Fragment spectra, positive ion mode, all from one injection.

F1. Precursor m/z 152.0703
152.0703 35 C8H10NO2+ (precursor)
139.9530 2
135.0295 3
134.0598 100 C8H8NO+ (H2O lost)
124.0755 9 C7H10NO+ (CO lost)
120.1065 2
109.8929 2
100.9338 2
96.0808 5 C6H10N+ (C2O2 lost)
79.0544 2
ID: The ion is C8H10NO2+. Confidence 1.00. Eluted at 78 s.
Structure candidates for C8H11NO3 [M+H-H2O]+, most likely first: 0.30 pyridoxine, Cc1ncc(CO)c(CO)c1O; 0.70 other

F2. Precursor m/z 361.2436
361.2428 100 C16H33N4O5+ (precursor)
256.3068 7
253.0380 7
232.8929 6
215.8364 6
215.1380 10 C10H19N2O3+ (C6H14N2O2 lost)
193.7703 6
187.1434 71 C9H19N2O2+ (C7H14N2O3 lost)
179.2274 11
179.2149 9
147.1123 65 C6H15N2O2+
135.0831 7
132.0397 7 C3H6N3O3+
130.0860 30 C6H12NO2+
129.1017 9 C6H13N2O+
123.9473 7
120.0187 7
109.1214 7
84.0809 17 C5H10N+
75.9847 7
64.9615 6
60.0350 6
ID: C16H33N4O5+; most likely C16H32N4O5 as [M+H]+. No structure assigned. Confidence 0.90. Eluted at 95 s.
Structure candidates for C16H32N4O5 [M+H]+, most likely first: 0.18 threonylisoleucyllysine, CCC(C)C(NC(=O)C(N)C(C)O)C(=O)NC(CCCCN)C(=O)O; 0.05 threonylleucyllysine, CC(C)CC(NC(=O)C(N)C(C)O)C(=O)NC(CCCCN)C(=O)O; 0.77 other

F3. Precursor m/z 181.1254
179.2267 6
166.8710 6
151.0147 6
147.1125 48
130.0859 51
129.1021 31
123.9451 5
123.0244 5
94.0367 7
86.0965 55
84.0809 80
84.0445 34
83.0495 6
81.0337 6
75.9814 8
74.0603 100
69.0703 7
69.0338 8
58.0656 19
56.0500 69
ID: Not annotated. Eluted at 89 s.

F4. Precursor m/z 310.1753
310.1752 25 C15H24N3O4+ (precursor)
304.0502 4
293.1485 12 C15H21N2O4+ (NH3 lost)
227.2474 4
179.2206 4
147.1125 10 C6H15N2O2+ (C9H9NO2 lost)
129.1018 27 C6H13N2O+ (C9H11NO3 lost)
123.9728 5
110.0045 3
108.9410 3
101.1073 5 C5H13N2+
91.1041 3
84.0809 100 C5H10N+
64.9323 3
59.9472 3
56.9692 3
ID: [M+H]+ of C15H23N3O4; a weak lead is H-Lys-Tyr-OH, NCCCCC(N)C(=O)NC(Cc1ccc(O)cc1)C(=O)O or something close to it. Likely class: Carboxylic acids and derivatives. Confidence 0.56. Eluted at 90 s.
Structure candidates for C15H23N3O4 [M+H]+, most likely first: 0.56 H-Lys-Tyr-OH, NCCCCC(N)C(=O)NC(Cc1ccc(O)cc1)C(=O)O; 0.07 tyrosyllysine, NCCCCC(NC(=O)C(N)Cc1ccc(O)cc1)C(=O)O; 0.37 other

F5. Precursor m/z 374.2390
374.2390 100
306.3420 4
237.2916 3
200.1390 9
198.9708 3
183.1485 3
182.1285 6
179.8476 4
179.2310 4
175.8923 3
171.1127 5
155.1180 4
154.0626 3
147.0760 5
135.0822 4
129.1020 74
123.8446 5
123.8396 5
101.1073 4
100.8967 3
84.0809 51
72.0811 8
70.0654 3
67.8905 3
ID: Small ions: 171.1127 C8H15N2O2+, 155.1180 C8H15N2O+, 147.0760 C5H11N2O3+, 129.1020 C6H13N2O+, 84.0809 C5H10N+. Commonly read as 84.0809 (lysine or pipecolate immonium), though other structures fit. Formula candidates: C16H32N5O5+ 0.33. Eluted at 76 s.

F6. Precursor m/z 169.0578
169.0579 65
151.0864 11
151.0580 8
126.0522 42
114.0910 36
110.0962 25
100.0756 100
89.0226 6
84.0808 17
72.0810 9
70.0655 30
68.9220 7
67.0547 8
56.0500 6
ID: Precursor loses HNCO to 126.0522. Small ions: 100.0756 C5H10NO+, 72.0810 C4H10N+. Eluted at 98 s.

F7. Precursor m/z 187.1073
187.1073 9 C8H15N2O3+ (precursor)
128.0703 18 C6H10NO2+ (C2H5NO lost)
116.0704 100 C5H10NO2+ (C3H5NO lost)
72.0811 3
70.0655 18 C4H8N+ (C4H7NO3 lost)
ID: [M+H]+ of C8H14N2O3; probably Alanyl-proline, CC(N)C(=O)N1CCCC1C(=O)O or a near isomer. Confidence 0.73. Eluted at 75 s.
Structure candidates for C8H14N2O3 [M+H]+, most likely first: 0.73 Alanyl-proline, CC(N)C(=O)N1CCCC1C(=O)O; 0.27 other

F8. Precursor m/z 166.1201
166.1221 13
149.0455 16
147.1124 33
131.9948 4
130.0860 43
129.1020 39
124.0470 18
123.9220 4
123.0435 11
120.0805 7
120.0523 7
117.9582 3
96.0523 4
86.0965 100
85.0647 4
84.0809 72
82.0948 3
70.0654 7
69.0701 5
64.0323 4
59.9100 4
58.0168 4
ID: Small ions: 120.0805 C8H10N+, 86.0965 C5H12N+, 84.0809 C5H10N+, 70.0654 C4H8N+. Commonly read as 86.0965 (leucine or isoleucine immonium), 84.0809 (lysine or pipecolate immonium), though other structures fit. Eluted at 89 s.

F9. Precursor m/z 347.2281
347.2281 100 C15H31N4O5+ (precursor)
329.2156 4
308.3328 4
288.7736 3
234.1443 49 C9H20N3O4+ (C6H11NO lost)
216.1336 12 C9H18N3O3+ (C6H13NO2 lost)
201.1227 8 C9H17N2O3+ (C6H14N2O2 lost)
179.0920 4
173.1280 11 C8H17N2O2+ (C7H14N2O3 lost)
155.0695 4 C8H11O3+ (C7H20N4O2 lost)
147.1124 48 C6H15N2O2+
147.0761 7 C5H11N2O3+
130.0861 17 C6H12NO2+
129.1019 51 C6H13N2O+
114.1561 3
101.1070 6 C5H13N2+
86.0965 33 C5H12N+
84.0809 30 C5H10N+
79.0127 3
75.9820 3
72.0811 5 C4H10N+
69.0704 4 C5H9+
ID: [M+H]+ of C15H30N4O5; a weak lead is isoleucylseryllysine, CCC(C)C(N)C(=O)NC(CO)C(=O)NC(CCCCN)C(=O)O or something close to it. Likely class: Polypeptides. Confidence 0.52. Eluted at 74 s.
Structure candidates for C15H30N4O5 [M+H]+, most likely first: 0.23 isoleucylseryllysine, CCC(C)C(N)C(=O)NC(CO)C(=O)NC(CCCCN)C(=O)O; 0.03 Leu-Ser-Lys, CC(C)CC(N)C(=O)NC(CO)C(=O)NC(CCCCN)C(=O)O; 0.74 other

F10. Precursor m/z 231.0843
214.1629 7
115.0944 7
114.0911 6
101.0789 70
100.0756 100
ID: Small ions: 100.0756 C5H10NO+. Eluted at 93 s.

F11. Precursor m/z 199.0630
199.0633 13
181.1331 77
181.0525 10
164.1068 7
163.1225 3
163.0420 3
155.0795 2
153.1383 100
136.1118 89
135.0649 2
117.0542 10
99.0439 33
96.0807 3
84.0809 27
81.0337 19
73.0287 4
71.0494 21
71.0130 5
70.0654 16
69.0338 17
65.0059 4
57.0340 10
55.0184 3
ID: Small ions: 84.0809 C5H10N+, 81.0337 C5H5O+, 71.0494 C4H7O+, 70.0654 C4H8N+, 69.0338 C4H5O+. Commonly read as 84.0809 (lysine or pipecolate immonium), 70.0654 (proline immonium), though other structures fit. Eluted at 81 s.

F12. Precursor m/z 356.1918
356.1920 53 C15H26N5O5+ (precursor)
299.6788 7
251.1497 54 C12H19N4O2+ (C3H7NO3 lost)
223.1550 55 C11H19N4O+ (C4H7NO4 lost)
178.1333 20 C10H16N3+ (C5H10N2O5 lost)
156.0762 9 C6H10N3O2+
152.1040 8
139.1811 7
138.0655 11 C6H8N3O+
114.0187 6 C4H4NO3+
110.0710 100 C5H8N3+
86.0962 14 C5H12N+
50.9551 5
ID: [M+H]+ of C15H25N5O5; a weak lead is CC(C)CC(N)C(=O)NC(Cc1cnc[nH]1)C(=O)NC(CO)C(=O)O or something close to it. Confidence 0.52. Eluted at 87 s.
Structure candidates for C15H25N5O5 [M+H]+, most likely first: 0.23 CC(C)CC(N)C(=O)NC(Cc1cnc[nH]1)C(=O)NC(CO)C(=O)O; 0.77 other

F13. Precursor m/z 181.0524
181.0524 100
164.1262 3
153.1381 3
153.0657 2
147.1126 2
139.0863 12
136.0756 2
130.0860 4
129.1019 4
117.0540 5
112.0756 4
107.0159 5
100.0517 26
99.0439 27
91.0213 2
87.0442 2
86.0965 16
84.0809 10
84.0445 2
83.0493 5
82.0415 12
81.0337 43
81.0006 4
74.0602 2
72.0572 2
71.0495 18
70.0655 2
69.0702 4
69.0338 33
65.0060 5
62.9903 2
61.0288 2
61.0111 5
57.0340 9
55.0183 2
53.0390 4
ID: Small ions: 117.0540 C5H9O3+, 71.0495 C4H7O+, 69.0702 C5H9+. Eluted at 76 s.

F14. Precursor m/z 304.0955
304.0951 4 C11H18N3O5S+ (precursor)
288.2764 2
255.0430 5 C10H11N2O4S+ (CH7NO lost)
228.9740 3
179.2279 3
172.0535 46 C6H10N3OS+ (C5H8O4 lost)
171.1126 3
155.0848 3
143.1180 3
141.0114 100 C5H5N2OS+ (C6H13NO4 lost)
126.8619 3
116.0702 2
100.0392 7 C4H6NO2+
98.0341 2
97.0284 10 C5H5O2+
82.0290 4
50.9629 2
ID: [M+H]+ of C11H17N3O5S; best candidate, uncertain: 5-(Methylaminomethyl)-2-thiouridine, CNCc1cn(C2OC(CO)C(O)C2O)c(=S)[nH]c1=O. Confidence 0.67. Eluted at 81 s.
Structure candidates for C11H17N3O5S [M+H]+, most likely first: 0.67 5-(Methylaminomethyl)-2-thiouridine, CNCc1cn(C2OC(CO)C(O)C2O)c(=S)[nH]c1=O; 0.33 other

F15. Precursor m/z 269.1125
269.1126 9 C12H17N2O5+ (precursor)
237.0864 35 C11H13N2O4+ (CH4O lost)
224.0910 3
219.0759 14 C11H11N2O3+ (CH6O2 lost)
191.0812 9 C10H11N2O2+ (C2H6O3 lost)
136.0754 100 C8H10NO+ (C4H7NO4 lost)
119.0489 3
91.0542 3
ID: [M+H]+ of C12H16N2O5; a weak lead is Tyrosyl-Serine, NC(Cc1ccc(O)cc1)C(=O)NC(CO)C(=O)O or something close to it. Confidence 0.52. Eluted at 75 s.
Structure candidates for C12H16N2O5 [M+H]+, most likely first: 0.52 Tyrosyl-Serine, NC(Cc1ccc(O)cc1)C(=O)NC(CO)C(=O)O; 0.03 NC(COC(=O)C(N)Cc1ccc(O)cc1)C(=O)O; 0.45 other

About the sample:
Study design: Untargeted comparative metabolomics of C. elegans wild type and hacl-1 alpha-oxidation mutants, including citronellic acid supplementation and cyclopropane-lipid-deficient bacterial diet. These runs are pooled samples used for MS/MS acquisition.
Method: positive ionization, MS/MS, C18 HPLC-HRMS
Run type: pooled QC
Study: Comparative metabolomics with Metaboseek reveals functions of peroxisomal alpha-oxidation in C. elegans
Keywords: metabolomics, C. elegans, alpha-oxidation, beta-oxidation, peroxisome, comparative
MassIVE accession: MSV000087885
